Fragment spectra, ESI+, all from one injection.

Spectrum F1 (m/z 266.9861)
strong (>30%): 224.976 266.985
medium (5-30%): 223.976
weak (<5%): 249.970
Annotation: Reads as inorganic or metal-containing ion. (p = 0.80). Retention time: 4778 s.

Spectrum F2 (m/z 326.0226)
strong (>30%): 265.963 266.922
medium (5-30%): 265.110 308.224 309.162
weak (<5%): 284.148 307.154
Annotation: Reads as inorganic or metal-containing ion. A better scan would help confirm this. (p = 0.78). Retention time: 4781 s.

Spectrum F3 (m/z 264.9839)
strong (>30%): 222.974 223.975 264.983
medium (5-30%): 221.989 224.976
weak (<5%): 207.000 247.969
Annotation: Reads as inorganic or metal-containing ion. (p = 0.80). Retention time: 4792 s.

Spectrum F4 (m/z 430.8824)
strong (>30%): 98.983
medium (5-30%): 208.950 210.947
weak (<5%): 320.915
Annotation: Reads as inorganic or metal-containing ion. (p = 0.80). Retention time: 4815 s.

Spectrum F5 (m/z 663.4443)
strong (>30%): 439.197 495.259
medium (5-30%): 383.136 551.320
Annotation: Candidate ion formulas, none certain: C38H63O9+ (100% of fragment height). Retention time: 4819 s.

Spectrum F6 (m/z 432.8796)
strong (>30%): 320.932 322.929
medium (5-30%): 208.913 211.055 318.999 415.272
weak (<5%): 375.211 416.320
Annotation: Reads as inorganic or metal-containing ion. (p = 0.80). Retention time: 4827 s.

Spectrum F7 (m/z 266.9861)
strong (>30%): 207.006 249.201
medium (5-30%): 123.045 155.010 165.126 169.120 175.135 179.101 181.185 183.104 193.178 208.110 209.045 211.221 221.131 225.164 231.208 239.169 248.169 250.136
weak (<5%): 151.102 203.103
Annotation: Reads as inorganic or metal-containing ion. A better scan would help confirm this. (p = 0.78). Retention time: 4846 s.

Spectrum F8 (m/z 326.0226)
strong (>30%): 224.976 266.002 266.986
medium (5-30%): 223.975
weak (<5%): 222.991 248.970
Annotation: Reads as inorganic or metal-containing ion. (p = 0.80). Retention time: 4848 s.

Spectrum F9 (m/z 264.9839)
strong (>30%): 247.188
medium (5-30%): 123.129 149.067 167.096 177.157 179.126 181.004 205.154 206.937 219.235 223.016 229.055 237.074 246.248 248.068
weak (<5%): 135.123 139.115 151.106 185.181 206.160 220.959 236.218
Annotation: Reads as inorganic or metal-containing ion. A better scan would help confirm this. (p = 0.78). Retention time: 4860 s.

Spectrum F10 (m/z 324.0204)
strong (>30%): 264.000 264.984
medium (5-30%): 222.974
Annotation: Reads as inorganic or metal-containing ion. A better scan would help confirm this. (p = 0.73). Retention time: 4862 s.

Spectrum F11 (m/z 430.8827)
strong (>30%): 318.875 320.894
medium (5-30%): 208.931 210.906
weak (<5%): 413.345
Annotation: Reads as inorganic or metal-containing ion. A better scan would help confirm this. (p = 0.73). Retention time: 4882 s.

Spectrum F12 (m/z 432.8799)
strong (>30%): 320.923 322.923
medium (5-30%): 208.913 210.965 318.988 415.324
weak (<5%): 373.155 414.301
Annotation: Reads as inorganic or metal-containing ion. (p = 0.80). Retention time: 4895 s.

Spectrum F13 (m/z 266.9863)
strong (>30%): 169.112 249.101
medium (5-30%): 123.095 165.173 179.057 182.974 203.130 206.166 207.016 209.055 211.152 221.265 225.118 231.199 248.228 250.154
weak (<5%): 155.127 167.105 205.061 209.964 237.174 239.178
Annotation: Reads as inorganic or metal-containing ion. A better scan would help confirm this. (p = 0.78). Retention time: 4914 s.

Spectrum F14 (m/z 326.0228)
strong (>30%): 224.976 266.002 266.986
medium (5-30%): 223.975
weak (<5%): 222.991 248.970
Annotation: Reads as inorganic or metal-containing ion. (p = 0.80). Retention time: 4916 s.

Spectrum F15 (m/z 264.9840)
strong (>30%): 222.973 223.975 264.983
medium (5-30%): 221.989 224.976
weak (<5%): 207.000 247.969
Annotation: Reads as inorganic or metal-containing ion. (p = 0.80). Retention time: 4927 s.

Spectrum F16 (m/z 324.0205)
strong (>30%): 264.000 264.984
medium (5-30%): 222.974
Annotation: Reads as inorganic or metal-containing ion. A better scan would help confirm this. (p = 0.76). Retention time: 4930 s.

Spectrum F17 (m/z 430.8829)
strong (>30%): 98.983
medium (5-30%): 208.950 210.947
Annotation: Reads as inorganic or metal-containing ion. (p = 0.80). Retention time: 4949 s.

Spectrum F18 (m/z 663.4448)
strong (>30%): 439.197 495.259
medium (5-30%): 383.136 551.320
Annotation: Candidate ion formulas, none certain: C38H63O9+ (100% of fragment height). Retention time: 4955 s.

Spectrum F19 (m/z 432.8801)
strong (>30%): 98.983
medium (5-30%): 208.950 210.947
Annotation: Reads as inorganic or metal-containing ion. (p = 0.80). Retention time: 4963 s.

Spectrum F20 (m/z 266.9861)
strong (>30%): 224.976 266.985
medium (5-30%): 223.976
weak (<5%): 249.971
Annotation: Reads as inorganic or metal-containing ion. (p = 0.80). Retention time: 4981 s.

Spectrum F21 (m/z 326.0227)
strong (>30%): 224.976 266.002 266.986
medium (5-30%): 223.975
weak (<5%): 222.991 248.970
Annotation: Reads as inorganic or metal-containing ion. (p = 0.80). Retention time: 4984 s.

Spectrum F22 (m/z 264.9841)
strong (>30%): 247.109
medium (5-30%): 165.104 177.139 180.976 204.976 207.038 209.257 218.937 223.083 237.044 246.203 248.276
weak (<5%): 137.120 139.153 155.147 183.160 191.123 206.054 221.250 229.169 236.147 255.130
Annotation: Reads as inorganic or metal-containing ion. A better scan would help confirm this. (p = 0.78). Retention time: 4997 s.

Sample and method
Source: Homo sapiens
Acquired on: LTQ Orbitrap Velos
Study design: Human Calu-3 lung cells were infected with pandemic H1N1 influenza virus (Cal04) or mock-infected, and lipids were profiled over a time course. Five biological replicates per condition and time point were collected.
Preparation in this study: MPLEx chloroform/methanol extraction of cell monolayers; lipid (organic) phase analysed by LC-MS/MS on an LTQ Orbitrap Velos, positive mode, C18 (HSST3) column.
Treatment: mock infection
Extract: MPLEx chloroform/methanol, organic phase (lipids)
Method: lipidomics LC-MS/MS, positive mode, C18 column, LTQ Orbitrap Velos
Strain: Calu-3
Time: 24 h
Material: cultured lung cells, lipid extract
Study: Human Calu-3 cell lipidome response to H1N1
